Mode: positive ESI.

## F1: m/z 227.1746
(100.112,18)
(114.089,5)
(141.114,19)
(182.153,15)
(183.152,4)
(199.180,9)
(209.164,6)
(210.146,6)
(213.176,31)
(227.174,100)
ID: Ion formula probably C12H23N2O2+. Possibly formed in the source. Elutes at 236 s.
Assigned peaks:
- m/z 100.112 C6H14N+
- m/z 182.153 C11H20NO+ (CH3NO lost)
- m/z 199.180 C11H23N2O+ (CO lost)
- m/z 209.164 C12H21N2O+ (H2O lost)
- m/z 227.174 C12H23N2O2+ (precursor)

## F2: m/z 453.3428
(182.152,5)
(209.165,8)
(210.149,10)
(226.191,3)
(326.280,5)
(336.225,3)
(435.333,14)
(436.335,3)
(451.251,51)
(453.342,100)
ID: Ion formula probably C24H45N4O4+. Another ion of the same compound would help confirm this. Elutes at 237 s.

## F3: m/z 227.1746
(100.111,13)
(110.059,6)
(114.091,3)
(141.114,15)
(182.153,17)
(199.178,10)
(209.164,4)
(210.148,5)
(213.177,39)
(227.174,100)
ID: The ion is C12H23N2O2+. Possibly formed in the source. Elutes at 237 s.
Assigned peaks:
- m/z 100.111 C6H14N+
- m/z 110.059 C6H8NO+
- m/z 114.091 C6H12NO+
- m/z 182.153 C11H20NO+ (CH3NO lost)
- m/z 199.178 C11H23N2O+ (CO lost)
- m/z 209.164 C12H21N2O+ (H2O lost)
- m/z 210.148 C12H20NO2+ (NH3 lost)
- m/z 227.174 C12H23N2O2+ (precursor)

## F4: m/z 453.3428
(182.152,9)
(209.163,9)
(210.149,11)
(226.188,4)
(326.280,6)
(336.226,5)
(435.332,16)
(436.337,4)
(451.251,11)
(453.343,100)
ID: Ion formula probably C24H45N4O4+. Elutes at 240 s.

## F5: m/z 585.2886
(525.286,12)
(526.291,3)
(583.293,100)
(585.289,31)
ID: Ion formula probably C24H50KO13+. Another ion of the same compound would help confirm this. Some main peaks are unassigned, so the spectrum may be mixed. Elutes at 240 s.

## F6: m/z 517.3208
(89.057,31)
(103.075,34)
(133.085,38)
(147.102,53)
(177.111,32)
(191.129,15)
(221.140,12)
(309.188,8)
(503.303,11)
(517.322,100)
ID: Small ions: 133.085 C6H13O3+, 103.075 C5H11O2+. Commonly read as 133.085 (polyethylene glycol unit), though other structures fit. No confident formula. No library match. Elutes at 240 s.

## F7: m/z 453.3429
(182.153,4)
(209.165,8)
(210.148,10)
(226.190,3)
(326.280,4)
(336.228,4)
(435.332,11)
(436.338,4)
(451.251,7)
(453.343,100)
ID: Neutral losses: H2O to 435.332. No confident formula. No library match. Elutes at 241 s.

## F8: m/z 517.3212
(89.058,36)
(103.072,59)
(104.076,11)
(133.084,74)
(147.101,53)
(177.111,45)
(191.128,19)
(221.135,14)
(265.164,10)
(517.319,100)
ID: Ion formula probably C23H49O12+. Another ion of the same compound would help confirm this. Elutes at 241 s.

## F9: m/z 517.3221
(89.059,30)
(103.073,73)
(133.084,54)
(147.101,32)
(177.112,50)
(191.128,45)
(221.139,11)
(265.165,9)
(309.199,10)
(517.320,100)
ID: Ion formula probably C23H49O12+. Another ion of the same compound would help confirm this. Elutes at 242 s.

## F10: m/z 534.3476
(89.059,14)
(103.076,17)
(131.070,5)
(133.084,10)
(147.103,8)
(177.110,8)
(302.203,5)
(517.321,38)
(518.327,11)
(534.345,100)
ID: Ion formula probably C23H52NO12+. Elutes at 242 s.

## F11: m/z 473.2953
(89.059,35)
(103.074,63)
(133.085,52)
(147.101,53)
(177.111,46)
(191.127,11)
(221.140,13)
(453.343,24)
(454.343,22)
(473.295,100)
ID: Small ions: 147.101 C7H15O3+, 133.085 C6H13O3+, 89.059 C4H9O2+. Commonly read as 133.085 (polyethylene glycol unit), 89.059 (polyethylene glycol unit), though other structures fit. No confident formula. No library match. Elutes at 243 s.

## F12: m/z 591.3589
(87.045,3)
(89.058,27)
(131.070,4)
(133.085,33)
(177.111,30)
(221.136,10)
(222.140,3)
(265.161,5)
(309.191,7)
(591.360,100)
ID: Small ions: 133.085 C6H13O3+, 131.070 C6H11O3+. Commonly read as 133.085 (polyethylene glycol unit), though other structures fit. No confident formula. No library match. Elutes at 244 s.

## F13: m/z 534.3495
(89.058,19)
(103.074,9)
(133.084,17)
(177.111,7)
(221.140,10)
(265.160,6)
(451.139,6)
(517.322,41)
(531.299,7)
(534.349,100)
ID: Neutral losses: NH3 to 517.322. Small ions: 89.058 C4H9O2+. Commonly read as 89.058 (polyethylene glycol unit), though other structures fit. No confident formula. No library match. Elutes at 244 s.

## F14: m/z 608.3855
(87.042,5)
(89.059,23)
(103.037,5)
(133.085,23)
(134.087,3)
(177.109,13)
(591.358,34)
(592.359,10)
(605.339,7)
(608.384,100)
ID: The ion is C26H58NO14+. This scan alone may not settle the call. Elutes at 245 s.

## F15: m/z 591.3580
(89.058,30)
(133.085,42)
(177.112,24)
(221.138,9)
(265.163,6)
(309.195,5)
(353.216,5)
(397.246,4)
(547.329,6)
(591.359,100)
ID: Ranked ion formulas (unconfirmed): C27H51N4O10+ (88% of fragment height). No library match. Elutes at 246 s.

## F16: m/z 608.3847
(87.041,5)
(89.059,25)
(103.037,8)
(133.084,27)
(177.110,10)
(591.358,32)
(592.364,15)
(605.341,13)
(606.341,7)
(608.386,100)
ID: Small ions: 89.059 C4H9O2+. Commonly read as 89.059 (polyethylene glycol unit), though other structures fit. No confident formula. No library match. Elutes at 246 s.

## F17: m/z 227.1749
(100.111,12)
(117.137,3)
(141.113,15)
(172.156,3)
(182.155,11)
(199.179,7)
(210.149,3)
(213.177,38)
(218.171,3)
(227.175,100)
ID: Ion formula probably C12H23N2O2+. This spectrum alone may not be enough to confirm it. Elutes at 249 s.

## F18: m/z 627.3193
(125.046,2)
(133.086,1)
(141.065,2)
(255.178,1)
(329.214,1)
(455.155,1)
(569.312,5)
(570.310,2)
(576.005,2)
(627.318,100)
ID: Small ions: 141.065 C6H9N2O2+, 133.086 C6H13O3+. Commonly read as 133.086 (polyethylene glycol unit), though other structures fit. No confident formula. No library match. Elutes at 249 s.

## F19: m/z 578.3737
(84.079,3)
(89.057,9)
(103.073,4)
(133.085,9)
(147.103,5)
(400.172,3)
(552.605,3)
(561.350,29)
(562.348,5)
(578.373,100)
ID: The ion is C25H56NO13+. This scan alone may not settle the call. Elutes at 250 s.

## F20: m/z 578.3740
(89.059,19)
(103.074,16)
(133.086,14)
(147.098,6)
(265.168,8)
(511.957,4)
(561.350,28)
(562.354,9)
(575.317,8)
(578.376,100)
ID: Small ions: 89.059 C4H9O2+. Commonly read as 89.059 (polyethylene glycol unit), though other structures fit. No confident formula. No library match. Elutes at 250 s.

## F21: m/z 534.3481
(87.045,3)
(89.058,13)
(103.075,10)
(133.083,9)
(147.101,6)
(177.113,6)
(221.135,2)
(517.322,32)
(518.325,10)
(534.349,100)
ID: Small ions: 147.101 C7H15O3+, 103.075 C5H11O2+. No confident formula. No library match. Elutes at 251 s.

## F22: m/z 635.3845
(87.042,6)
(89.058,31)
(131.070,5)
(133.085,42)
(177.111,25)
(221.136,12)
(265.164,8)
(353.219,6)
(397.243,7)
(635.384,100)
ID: Small ions: 133.085 C6H13O3+, 131.070 C6H11O3+, 89.058 C4H9O2+. Commonly read as 133.085 (polyethylene glycol unit), 89.058 (polyethylene glycol unit), though other structures fit. No confident formula. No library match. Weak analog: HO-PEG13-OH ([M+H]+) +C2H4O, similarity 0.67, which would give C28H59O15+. Elutes at 251 s.

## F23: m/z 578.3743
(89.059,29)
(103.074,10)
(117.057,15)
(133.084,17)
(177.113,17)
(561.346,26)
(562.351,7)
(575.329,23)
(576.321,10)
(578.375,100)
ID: Neutral losses: NH3 to 561.346. Small ions: 89.059 C4H9O2+. Commonly read as 89.059 (polyethylene glycol unit), though other structures fit. No confident formula. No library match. Elutes at 252 s.

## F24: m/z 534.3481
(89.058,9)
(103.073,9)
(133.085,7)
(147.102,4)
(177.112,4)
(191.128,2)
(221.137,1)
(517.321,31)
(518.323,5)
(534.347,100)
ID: Ion formula probably C23H52NO12+. This scan alone may not settle the call. Elutes at 252 s.

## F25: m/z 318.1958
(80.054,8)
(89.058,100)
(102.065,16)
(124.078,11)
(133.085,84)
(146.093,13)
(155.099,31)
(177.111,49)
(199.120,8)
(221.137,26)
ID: Small ions: 102.065 C3H8N3O+. No confident formula. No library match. Elutes at 253 s.

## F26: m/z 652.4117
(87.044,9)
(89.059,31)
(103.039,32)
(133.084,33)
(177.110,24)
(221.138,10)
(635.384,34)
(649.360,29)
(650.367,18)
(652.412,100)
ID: Neutral losses: NH3 to 635.384. Small ions: 103.039 C4H7O3+, 89.059 C4H9O2+, 87.044 C4H7O2+. Commonly read as 89.059 (polyethylene glycol unit), though other structures fit. No confident formula. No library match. Elutes at 253 s.

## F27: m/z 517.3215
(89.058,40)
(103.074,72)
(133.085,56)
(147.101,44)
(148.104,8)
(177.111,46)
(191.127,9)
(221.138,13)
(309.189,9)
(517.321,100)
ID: Tentatively COCCOCCOCCOCCOCCOCCOCCOCCOCCOCCOCCO (C23H48O12, [M+H]+). Class: Organooxygen compounds. Elutes at 253 s.
Assigned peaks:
- m/z 89.058 C4H9O2+
- m/z 103.074 C5H11O2+
- m/z 133.085 C6H13O3+
- m/z 147.101 C7H15O3+
- m/z 177.111 C8H17O4+
- m/z 191.127 C9H19O4+
- m/z 309.189 C14H29O7+
- m/z 517.321 C23H49O12+ (precursor)
Chance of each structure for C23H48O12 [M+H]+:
- COCCOCCOCCOCCOCCOCCOCCOCCOCCOCCOCCO, p=0.66
- not listed, p=0.34

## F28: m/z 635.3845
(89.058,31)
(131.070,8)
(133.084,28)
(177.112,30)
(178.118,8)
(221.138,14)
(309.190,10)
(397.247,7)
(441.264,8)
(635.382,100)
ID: The ion is C28H59O15+. This scan alone may not settle the call. Elutes at 254 s.

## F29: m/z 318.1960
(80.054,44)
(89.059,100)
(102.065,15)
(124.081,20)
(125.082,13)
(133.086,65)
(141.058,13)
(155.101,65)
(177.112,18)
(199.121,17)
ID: Small ions: 102.065 C3H8N3O+, 89.059 C4H9O2+. Commonly read as 89.059 (polyethylene glycol unit), though other structures fit. No confident formula. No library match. Elutes at 254 s.

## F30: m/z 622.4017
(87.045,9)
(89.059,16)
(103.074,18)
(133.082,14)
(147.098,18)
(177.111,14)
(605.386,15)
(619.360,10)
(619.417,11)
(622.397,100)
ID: Ion formula probably C27H60NO14+. This scan alone may not settle the call. Elutes at 255 s.

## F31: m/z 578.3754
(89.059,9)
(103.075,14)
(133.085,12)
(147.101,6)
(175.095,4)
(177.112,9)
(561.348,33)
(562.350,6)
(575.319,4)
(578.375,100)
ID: Neutral losses: NH3 to 561.348. Small ions: 147.101 C7H15O3+, 133.085 C6H13O3+, 103.075 C5H11O2+, 89.059 C4H9O2+. Commonly read as 133.085 (polyethylene glycol unit), 89.059 (polyethylene glycol unit), though other structures fit. No confident formula. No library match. Elutes at 256 s.

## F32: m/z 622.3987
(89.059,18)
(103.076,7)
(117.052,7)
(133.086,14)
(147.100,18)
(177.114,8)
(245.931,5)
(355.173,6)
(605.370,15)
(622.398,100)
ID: Ion formula probably C27H60NO14+. Elutes at 256 s.

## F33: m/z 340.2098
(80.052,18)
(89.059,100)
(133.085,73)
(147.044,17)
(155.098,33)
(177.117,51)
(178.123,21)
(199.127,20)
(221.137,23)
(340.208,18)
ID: Small ions: 133.085 C6H13O3+, 89.059 C4H9O2+. Commonly read as 133.085 (polyethylene glycol unit), 89.059 (polyethylene glycol unit), though other structures fit. No confident formula. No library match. Elutes at 256 s.

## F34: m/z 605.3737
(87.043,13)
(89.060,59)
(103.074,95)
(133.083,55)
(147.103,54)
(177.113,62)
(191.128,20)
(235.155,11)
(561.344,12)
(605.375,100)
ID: Small ions: 89.060 C4H9O2+. Commonly read as 89.060 (polyethylene glycol unit), though other structures fit. No confident formula. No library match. Elutes at 257 s.

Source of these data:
Organism listed for the study: Sediment community
MS platform: maXis
Material: sediment extract
Method: maXis
Extract: methanol
Study: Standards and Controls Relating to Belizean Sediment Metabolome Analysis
